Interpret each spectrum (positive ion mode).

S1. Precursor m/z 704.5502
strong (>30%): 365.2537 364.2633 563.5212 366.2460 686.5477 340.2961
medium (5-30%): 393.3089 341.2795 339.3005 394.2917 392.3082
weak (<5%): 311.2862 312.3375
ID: Best ion formula, uncertain: C39H77NO7P+. What was isolated is the M+2 isotope of that ion. Observed at 1320 s.

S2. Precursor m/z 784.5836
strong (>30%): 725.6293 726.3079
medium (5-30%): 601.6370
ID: Best ion formula, uncertain: C42H84NNaO8P+. A better scan would help confirm this. Much of the strong signal is not assigned to this ion. Observed at 1327 s.

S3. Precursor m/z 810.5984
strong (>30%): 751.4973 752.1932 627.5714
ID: Ion formula C44H86NNaO8P+; adduct and structure open. A better scan would help confirm this. Much of the strong signal is not assigned to this ion. Observed at 1329 s.

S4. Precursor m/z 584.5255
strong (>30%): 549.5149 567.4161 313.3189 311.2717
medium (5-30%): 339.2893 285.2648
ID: Best ion formula, uncertain: C35H70NO5+. Observed at 1338 s.

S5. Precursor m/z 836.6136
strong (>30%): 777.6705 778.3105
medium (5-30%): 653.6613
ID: Best ion formula, uncertain: C46H88NNaO8P+. A better scan would help confirm this. Much of the strong signal is not assigned to this ion. Observed at 1339 s.

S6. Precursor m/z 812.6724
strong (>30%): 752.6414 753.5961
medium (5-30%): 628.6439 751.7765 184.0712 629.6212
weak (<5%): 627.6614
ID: Best ion formula, uncertain: C47H92N2O6P+. What was isolated is the M+1 isotope of that ion. Observed at 1342 s.

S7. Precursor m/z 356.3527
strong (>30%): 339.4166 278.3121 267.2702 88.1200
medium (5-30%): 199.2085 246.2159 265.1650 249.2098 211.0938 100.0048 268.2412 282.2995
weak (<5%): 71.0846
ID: Ion formula C22H46NO2+; adduct and structure open. Much of the strong signal is not assigned to this ion. Observed at 1344 s.

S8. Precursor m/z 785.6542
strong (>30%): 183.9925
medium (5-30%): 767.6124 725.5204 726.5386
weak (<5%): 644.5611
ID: Likely the lipid SM 40:2;O2 (C45H89N2O6P, [M+H]+). A better scan would help confirm this. (p = 0.77). Observed at 1345 s.
Peak assignments: 183.9925 C7H5O4P+•

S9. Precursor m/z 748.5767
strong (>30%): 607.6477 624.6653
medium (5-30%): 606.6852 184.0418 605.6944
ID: Best ion formula, uncertain: C41H81NO8P+. What was isolated is the M+2 isotope of that ion. Observed at 1347 s.

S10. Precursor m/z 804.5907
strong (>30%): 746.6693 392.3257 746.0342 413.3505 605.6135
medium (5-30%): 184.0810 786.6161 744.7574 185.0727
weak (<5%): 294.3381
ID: Ion formula C47H83NO7P+; adduct and structure open. A better scan would help confirm this. Observed at 1350 s.

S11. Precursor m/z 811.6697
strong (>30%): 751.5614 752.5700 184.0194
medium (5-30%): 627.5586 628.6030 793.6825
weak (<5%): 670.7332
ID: Best ion formula, uncertain: C47H92N2O6P+. A better scan would help confirm this. Much of the strong signal is not assigned to this ion. Observed at 1358 s.

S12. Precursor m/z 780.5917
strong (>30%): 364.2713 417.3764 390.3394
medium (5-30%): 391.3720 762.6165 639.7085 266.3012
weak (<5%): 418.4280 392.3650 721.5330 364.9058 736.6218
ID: Best ion formula, uncertain: C45H83NO7P+. Observed at 1361 s.

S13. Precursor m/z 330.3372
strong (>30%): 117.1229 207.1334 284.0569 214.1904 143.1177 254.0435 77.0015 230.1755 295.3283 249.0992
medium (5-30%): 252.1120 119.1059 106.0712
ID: Best ion formula, uncertain: C20H44NO2+. Much of the strong signal is not assigned to this ion. Observed at 1362 s.

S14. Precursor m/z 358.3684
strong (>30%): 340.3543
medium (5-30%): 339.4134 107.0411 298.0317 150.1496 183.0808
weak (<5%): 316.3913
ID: Best ion formula, uncertain: C22H48NO2+. Observed at 1362 s.

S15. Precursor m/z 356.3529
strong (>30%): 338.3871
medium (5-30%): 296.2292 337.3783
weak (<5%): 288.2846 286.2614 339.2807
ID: Ion formula C22H46NO2+; adduct and structure open. Much of the strong signal is not assigned to this ion. Observed at 1365 s.

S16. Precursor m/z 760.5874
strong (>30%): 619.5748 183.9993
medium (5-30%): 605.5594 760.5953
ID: Best ion formula, uncertain: C42H83NO8P+. A better scan would help confirm this. Observed at 1366 s.

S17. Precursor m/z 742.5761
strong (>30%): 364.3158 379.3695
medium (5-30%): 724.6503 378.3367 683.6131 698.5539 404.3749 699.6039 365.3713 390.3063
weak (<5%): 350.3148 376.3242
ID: Ion formula C42H81NO7P+; adduct and structure open. A better scan would help confirm this. Observed at 1366 s.

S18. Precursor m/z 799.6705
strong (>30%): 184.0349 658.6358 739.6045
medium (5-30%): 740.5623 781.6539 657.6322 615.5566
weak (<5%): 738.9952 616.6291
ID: Best ion formula, uncertain: C46H92N2O6P+. A better scan would help confirm this. Observed at 1367 s.

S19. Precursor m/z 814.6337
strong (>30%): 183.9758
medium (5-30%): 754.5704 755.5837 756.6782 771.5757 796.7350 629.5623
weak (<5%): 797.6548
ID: Ion formula C46H89NO8P+; adduct and structure open. A better scan would help confirm this. Observed at 1368 s.

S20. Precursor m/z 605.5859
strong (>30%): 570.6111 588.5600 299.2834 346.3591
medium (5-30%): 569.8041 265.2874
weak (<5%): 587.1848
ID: Likely inorganic or metal-containing ion. A better scan would help confirm this. (p = 0.78). Observed at 1369 s.

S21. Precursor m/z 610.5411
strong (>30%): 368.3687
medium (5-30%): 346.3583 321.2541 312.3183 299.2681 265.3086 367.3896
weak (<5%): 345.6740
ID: Best ion formula, uncertain: C37H72NO5+. A better scan would help confirm this. Observed at 1370 s.

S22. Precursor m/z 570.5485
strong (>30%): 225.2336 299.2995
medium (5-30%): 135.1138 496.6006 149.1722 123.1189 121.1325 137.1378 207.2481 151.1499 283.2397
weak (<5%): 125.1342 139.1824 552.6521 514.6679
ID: Best ion formula, uncertain: C35H72NO4+. A better scan would help confirm this. Much of the strong signal is not assigned to this ion. Observed at 1370 s.

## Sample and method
Sample origin: Homo sapiens
Instrument: LTQ Orbitrap Velos
Run details: time: 48 h; material: cells; strain: HEK293T
Data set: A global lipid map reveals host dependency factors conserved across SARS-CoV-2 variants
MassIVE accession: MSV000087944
